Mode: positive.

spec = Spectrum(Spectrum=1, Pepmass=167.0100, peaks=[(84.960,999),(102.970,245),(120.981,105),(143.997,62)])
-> Reads as calcium adduct ion (CaC3H8N2O2Na+). It comes off at 31 s.

spec = Spectrum(Spectrum=2, Pepmass=266.1237, ChargeState="1+", peaks=[(86.060,56,"C4H8NO+"),(98.060,143,"C5H8NO+"),(99.044,211,"C5H7O2+"),(104.071,52,"C4H10NO2+"),(116.071,86,"C5H10NO2+"),(117.055,447,"C5H9O3+"),(122.081,178,"C4H12NO3+"),(128.071,99,"C6H10NO2+"),(134.081,293,"C5H12NO3+"),(146.081,67,"C6H12NO3+"),(160.061,45,"C6H10NO4+"),(162.076,264,"C6H12NO4+"),(174.076,631,"C7H12NO4+ loss of C3H8O3"),(200.092,80,"C9H14NO4+ loss of CH6O3"),(230.103,94,"C10H16NO5+ loss of 2 H2O"),(238.129,48,"C9H20NO6+ loss of CO"),(248.113,162,"C10H18NO6+ loss of H2O"),(266.124,999,"C10H20NO7+ precursor")])
-> [M+H]+ of C10H19NO7; probably O=C(O)CCCC(NCC(O)C(O)CO)C(=O)O or a near isomer. It comes off at 37 s.
Ranked candidates for C10H19NO7 [M+H]+: 40% O=C(O)CCCC(NCC(O)C(O)CO)C(=O)O; 60% other

spec = Spectrum(Spectrum=3, Pepmass=159.0656, ChargeState="1+", peaks=[(81.034,210,"C5H5O+ loss of C2H6O3"),(85.029,651,"C4H5O2+ loss of C3H6O2"),(88.076,110),(97.029,508,"C5H5O2+ loss of C2H6O2"),(97.065,687,"C6H9O+ loss of CH2O3"),(99.044,658,"C5H7O2+ loss of C2H4O2"),(102.055,297),(109.028,100,"C6H5O2+ loss of CH6O2"),(113.060,141,"C6H9O2+ loss of CH2O2"),(114.055,105),(114.066,222),(114.092,131),(117.055,219,"C5H9O3+ loss of C2H2O"),(117.991,203),(127.039,174,"C6H7O3+ loss of CH4O"),(131.083,91),(136.001,236),(159.065,999,"C7H11O4+ precursor")])
-> C7H11O4+; most likely C7H10O4 as [M+H]+. No structure assigned. It comes off at 39 s.

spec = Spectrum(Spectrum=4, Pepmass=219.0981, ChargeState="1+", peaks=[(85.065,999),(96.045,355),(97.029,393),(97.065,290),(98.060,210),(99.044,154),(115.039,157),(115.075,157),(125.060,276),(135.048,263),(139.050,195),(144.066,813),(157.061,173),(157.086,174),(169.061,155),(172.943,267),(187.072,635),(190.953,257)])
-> Neutral losses: CH4O to 187.072, C2H5NO2 to 144.066. Low-mass fragments fit 157.086 C8H13O3+, 157.061 C6H9N2O3+, 144.066 C6H10NO3+, 125.060 C7H9O2+, 115.075 C6H11O2+, 115.039 C5H7O3+, 99.044 C5H7O2+, 98.060 C5H8NO+, 97.065 C6H9O+, 97.029 C5H5O2+, 96.045 C5H6NO+, 85.065 C5H9O+. It comes off at 41 s.

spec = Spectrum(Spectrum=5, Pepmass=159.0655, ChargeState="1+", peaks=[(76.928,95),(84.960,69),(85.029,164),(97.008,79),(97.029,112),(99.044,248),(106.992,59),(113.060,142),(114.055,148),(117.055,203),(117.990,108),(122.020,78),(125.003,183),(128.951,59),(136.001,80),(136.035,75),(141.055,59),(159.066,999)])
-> C7H11O4+; most likely C7H10O4 as [M+H]+. No structure assigned. It comes off at 45 s.

spec = Spectrum(Spectrum=6, Pepmass=236.1132, ChargeState="1+", peaks=[(84.045,130,"C4H6NO+"),(86.060,156,"C4H8NO+"),(87.044,97,"C4H7O2+"),(90.055,120,"C3H8NO2+"),(97.029,232,"C5H5O2+"),(98.060,91,"C5H8NO+"),(104.071,999,"C4H10NO2+"),(115.039,131,"C5H7O3+"),(122.081,77,"C4H12NO3+"),(126.055,366,"C6H8NO2+"),(138.055,669,"C7H8NO2+ loss of C2H10O4"),(144.066,225,"C6H10NO3+ loss of C3H8O3"),(159.065,481,"C7H11O4+ loss of C2H7NO2"),(168.066,166,"C8H10NO3+ loss of CH8O3"),(186.076,146,"C8H12NO4+ loss of CH6O2"),(204.087,201,"C8H14NO5+ loss of CH4O"),(218.103,145,"C9H16NO5+ loss of H2O"),(236.112,250,"C9H18NO6+ precursor")])
-> [M+H]+ of C9H17NO6; probably Methyl 2-acetamido-2-deoxy-glucopyranoside, COC1OC(CO)C(O)C(O)C1NC(C)=O or a near isomer. Class: Organooxygen compounds. It comes off at 50 s.

spec = Spectrum(Spectrum=7, Pepmass=220.1200, peaks=[(86.060,124,"C4H8NO+"),(99.044,208,"C5H7O2+"),(104.071,999,"C4H10NO2+"),(122.081,42,"C4H12NO3+ loss of C5H6O2"),(145.069,34),(188.075,42),(202.108,73,"C9H16NO4+ loss of H2O"),(220.118,195,"C9H18NO5+ precursor")])
-> C9H18NO5+; most likely C9H17NO5 as [M+H]+. No structure assigned. It comes off at 52 s.

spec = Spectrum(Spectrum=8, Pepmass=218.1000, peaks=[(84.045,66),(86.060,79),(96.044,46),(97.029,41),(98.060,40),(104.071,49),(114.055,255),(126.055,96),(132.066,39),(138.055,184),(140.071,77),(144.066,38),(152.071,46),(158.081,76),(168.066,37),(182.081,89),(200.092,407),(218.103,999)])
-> Low-mass fragments fit 144.066 C6H10NO3+, 104.071 C4H10NO2+. It comes off at 52 s.

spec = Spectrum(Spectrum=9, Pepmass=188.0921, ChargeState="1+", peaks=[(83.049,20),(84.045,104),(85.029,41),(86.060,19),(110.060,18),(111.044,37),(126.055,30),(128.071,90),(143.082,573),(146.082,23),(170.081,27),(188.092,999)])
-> The ion is C8H14NO4+. It comes off at 54 s.

spec = Spectrum(Spectrum=10, Pepmass=232.1200, peaks=[(82.065,68,"C5H8N+"),(84.045,60,"C4H6NO+"),(86.060,29,"C4H8NO+"),(87.044,62,"C4H7O2+"),(95.049,73,"C6H7O+"),(104.071,35,"C4H10NO2+"),(110.060,133,"C6H8NO+"),(111.044,40,"C6H7O2+"),(125.060,32,"C7H9O2+"),(126.055,45,"C6H8NO2+"),(128.071,64,"C6H10NO2+"),(140.071,39,"C7H10NO2+ loss of C3H8O3"),(155.070,61,"C8H11O3+ loss of C2H7NO2"),(158.082,32,"C7H12NO3+ loss of C3H6O2"),(182.081,30,"C9H12NO3+ loss of CH6O2"),(196.097,43,"C10H14NO3+ loss of 2 H2O"),(214.108,420,"C10H16NO4+ loss of H2O"),(232.118,999,"C10H18NO5+ precursor")])
-> C10H18NO5+; most likely C10H17NO5 as [M+H]+. No structure assigned. It comes off at 56 s.

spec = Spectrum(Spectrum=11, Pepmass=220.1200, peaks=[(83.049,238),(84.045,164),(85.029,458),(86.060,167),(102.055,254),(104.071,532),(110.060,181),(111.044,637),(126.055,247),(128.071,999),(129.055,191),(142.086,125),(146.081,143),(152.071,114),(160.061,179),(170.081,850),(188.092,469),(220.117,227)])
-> Low-mass fragments fit 160.061 C6H10NO4+, 152.071 C8H10NO2+, 146.081 C6H12NO3+, 142.086 C7H12NO2+, 128.071 C6H10NO2+, 104.071 C4H10NO2+, 102.055 C4H8NO2+, 86.060 C4H8NO+, 85.029 C4H5O2+, 84.045 C4H6NO+, 83.049 C5H7O+. Often a marker: 84.045 (glutamate or glutamine fragment); isomers are possible. It comes off at 58 s.

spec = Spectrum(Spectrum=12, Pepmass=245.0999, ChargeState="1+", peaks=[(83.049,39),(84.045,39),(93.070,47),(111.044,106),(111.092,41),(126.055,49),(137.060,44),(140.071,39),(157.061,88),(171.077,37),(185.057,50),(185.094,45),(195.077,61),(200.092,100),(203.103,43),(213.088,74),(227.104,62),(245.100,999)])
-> Tentative composition C9H18NaO6+. A better scan would help confirm this. It comes off at 58 s.

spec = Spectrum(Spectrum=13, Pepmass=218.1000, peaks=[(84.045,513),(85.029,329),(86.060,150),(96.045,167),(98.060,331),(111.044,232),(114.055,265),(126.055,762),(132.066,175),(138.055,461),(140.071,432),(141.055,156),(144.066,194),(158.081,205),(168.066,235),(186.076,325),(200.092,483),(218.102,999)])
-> Low-mass fragments fit 144.066 C6H10NO3+. It comes off at 59 s.

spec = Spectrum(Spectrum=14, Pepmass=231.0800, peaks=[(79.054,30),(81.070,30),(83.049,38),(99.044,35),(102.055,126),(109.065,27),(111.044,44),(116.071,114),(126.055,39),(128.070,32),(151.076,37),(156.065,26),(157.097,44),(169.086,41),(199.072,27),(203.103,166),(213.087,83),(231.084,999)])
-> Low-mass fragments fit 157.097 C7H13N2O2+, 126.055 C6H8NO2+, 116.071 C5H10NO2+, 111.044 C6H7O2+, 109.065 C7H9O+, 102.055 C4H8NO2+, 99.044 C5H7O2+, 83.049 C5H7O+, 81.070 C6H9+, 79.054 C6H7+. It comes off at 60 s.

spec = Spectrum(Spectrum=15, Pepmass=203.1104, ChargeState="1+", peaks=[(81.070,73,"C6H9+"),(86.097,32),(95.086,142,"C7H11+"),(97.065,102,"C6H9O+"),(99.044,999,"C5H7O2+"),(119.034,47),(123.081,103,"C8H11O+ loss of C2H8OS"),(141.055,30),(141.091,382,"C8H13O2+ loss of C2H6S"),(144.066,45),(203.110,416,"C10H19O2S+ precursor")])
-> Tentative composition C10H19O2S+. It comes off at 62 s.

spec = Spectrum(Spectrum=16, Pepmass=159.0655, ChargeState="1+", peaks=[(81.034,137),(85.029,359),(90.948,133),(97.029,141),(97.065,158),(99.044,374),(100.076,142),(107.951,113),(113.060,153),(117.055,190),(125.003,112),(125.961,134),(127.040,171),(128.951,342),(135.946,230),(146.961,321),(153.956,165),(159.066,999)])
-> C7H11O4+; most likely C7H10O4 as [M+H]+. No structure assigned. It comes off at 63 s.

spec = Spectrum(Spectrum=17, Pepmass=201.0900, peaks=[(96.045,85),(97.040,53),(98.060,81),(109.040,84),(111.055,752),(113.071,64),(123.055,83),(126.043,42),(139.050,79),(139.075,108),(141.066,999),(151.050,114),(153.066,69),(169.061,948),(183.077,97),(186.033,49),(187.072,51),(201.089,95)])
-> Not annotated. It comes off at 65 s.

spec = Spectrum(Spectrum=18, Pepmass=201.0700, peaks=[(97.040,41,"C4H5N2O+"),(98.060,74,"C5H8NO+"),(109.040,75,"C5H5N2O+ loss of C3H8OS"),(111.055,725,"C5H7N2O+ loss of C3H6OS"),(113.071,87,"C5H9N2O+ loss of C3H4OS"),(123.055,85,"C6H7N2O+ loss of C2H6OS"),(126.043,45),(139.050,58,"C6H7N2O2+ loss of C2H6S"),(139.076,55,"C8H11O2+ loss of H2N2S"),(141.066,999,"C6H9N2O2+ loss of C2H4S"),(151.051,110,"C7H7N2O2+ loss of CH6S"),(153.066,85,"C7H9N2O2+ loss of CH4S"),(169.061,916),(183.077,84),(186.034,80),(187.072,54),(201.072,260)])
-> Tentative composition C8H13N2O2S+. A better scan would help confirm this. It comes off at 69 s.

spec = Spectrum(Spectrum=19, Pepmass=262.1300, peaks=[(85.028,131,"C4H5O2+"),(86.060,162,"C4H8NO+"),(98.060,117,"C5H8NO+"),(99.044,155,"C5H7O2+"),(104.071,244,"C4H10NO2+"),(110.060,104,"C6H8NO+"),(126.055,121,"C6H8NO2+"),(132.066,114,"C5H10NO3+"),(152.071,177,"C8H10NO2+"),(158.082,238,"C7H12NO3+"),(184.097,227,"C9H14NO3+ loss of C2H6O3"),(212.092,207,"C10H14NO4+ loss of CH6O2"),(216.103,160),(226.106,160),(230.102,194,"C10H16NO5+ loss of CH4O"),(234.133,184,"C10H20NO5+ loss of CO"),(244.117,999,"C11H18NO5+ loss of H2O"),(244.155,385)])
-> Tentative composition C11H20NO6+. It comes off at 69 s.

spec = Spectrum(Spectrum=20, Pepmass=294.1549, ChargeState="1+", peaks=[(83.049,254,"C5H7O+"),(104.071,893,"C4H10NO2+"),(111.044,287,"C6H7O2+"),(112.076,439,"C6H10NO+"),(122.081,277,"C4H12NO3+"),(126.055,309,"C6H8NO2+"),(128.071,262,"C6H10NO2+"),(134.081,591,"C5H12NO3+"),(138.055,364,"C7H8NO2+"),(142.087,398,"C7H12NO2+"),(144.066,249,"C6H10NO3+"),(144.102,364,"C7H14NO2+"),(158.081,238,"C7H12NO3+"),(202.108,599,"C9H16NO4+ loss of C3H8O3"),(234.134,347,"C10H20NO5+ loss of C2H4O2"),(244.119,743,"C11H18NO5+ loss of CH6O2"),(248.150,549,"C11H22NO5+ loss of CH2O2"),(262.129,999,"C11H20NO6+ loss of CH4O")])
-> C12H24NO7+; most likely C12H23NO7 as [M+H]+. No structure assigned. A better scan would help confirm this. It comes off at 70 s.

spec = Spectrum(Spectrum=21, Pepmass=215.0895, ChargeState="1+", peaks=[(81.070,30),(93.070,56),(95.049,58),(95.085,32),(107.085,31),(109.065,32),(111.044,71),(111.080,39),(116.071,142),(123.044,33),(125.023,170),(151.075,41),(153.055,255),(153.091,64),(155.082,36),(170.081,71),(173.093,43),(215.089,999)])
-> Tentative composition C8H16NaO5+. It comes off at 72 s.

spec = Spectrum(Spectrum=22, Pepmass=218.1000, peaks=[(84.045,374,"C4H6NO+"),(96.044,135,"C5H6NO+"),(97.029,311,"C5H5O2+"),(98.060,242,"C5H8NO+"),(104.071,134,"C4H10NO2+"),(109.029,134,"C6H5O2+"),(111.044,138,"C6H7O2+"),(114.055,155,"C5H8NO2+"),(126.055,999,"C6H8NO2+ loss of C3H8O3"),(127.039,172,"C6H7O3+ loss of C3H9NO2"),(138.055,648,"C7H8NO2+ loss of C2H8O3"),(140.071,231,"C7H10NO2+ loss of C2H6O3"),(144.066,241,"C6H10NO3+ loss of C3H6O2"),(158.082,273,"C7H12NO3+ loss of C2H4O2"),(168.066,409,"C8H10NO3+ loss of CH6O2"),(182.081,124,"C9H12NO3+ loss of 2 H2O"),(186.076,246,"C8H12NO4+ loss of CH4O"),(200.092,169,"C9H14NO4+ loss of H2O")])
-> C9H16NO5+; most likely C9H15NO5 as [M+H]+. No structure assigned. It comes off at 73 s.

spec = Spectrum(Spectrum=23, Pepmass=203.1104, ChargeState="1+", peaks=[(81.070,91,"C6H9+"),(95.086,158,"C7H11+"),(97.065,110,"C6H9O+"),(99.044,999,"C5H7O2+"),(100.076,56),(123.081,117,"C8H11O+ loss of C2H8OS"),(141.091,393,"C8H13O2+ loss of C2H6S"),(185.129,38),(203.110,338,"C10H19O2S+ precursor")])
-> Tentative composition C10H19O2S+. It comes off at 73 s.

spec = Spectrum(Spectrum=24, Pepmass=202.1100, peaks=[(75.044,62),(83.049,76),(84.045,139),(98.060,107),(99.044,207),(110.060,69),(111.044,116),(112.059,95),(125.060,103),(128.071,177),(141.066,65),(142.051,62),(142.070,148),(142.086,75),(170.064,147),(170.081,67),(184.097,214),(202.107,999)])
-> No confident match or formula. It comes off at 73 s.

spec = Spectrum(Spectrum=25, Pepmass=236.1133, ChargeState="1+", peaks=[(117.055,42,"C5H9O3+"),(159.066,999,"C7H11O4+ loss of C2H7NO2"),(218.119,69)])
-> [M+NH4]+ of C9H14O6, probably triacetin, CC(=O)OCC(COC(C)=O)OC(C)=O. It comes off at 74 s.
Ranked candidates for C9H14O6 [M+NH4]+: 80% triacetin, CC(=O)OCC(COC(C)=O)OC(C)=O; 4% 1,1-diacetyloxypropan-2-yl acetate, CC(=O)OC(C)C(OC(C)=O)OC(C)=O; 16% other

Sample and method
Source given for the study: environmental samples
MS platform: Q Exactive
Setting: coral reef, Moorea
Material: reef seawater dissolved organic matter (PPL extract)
Extract: solid-phase extraction (PPL)
Data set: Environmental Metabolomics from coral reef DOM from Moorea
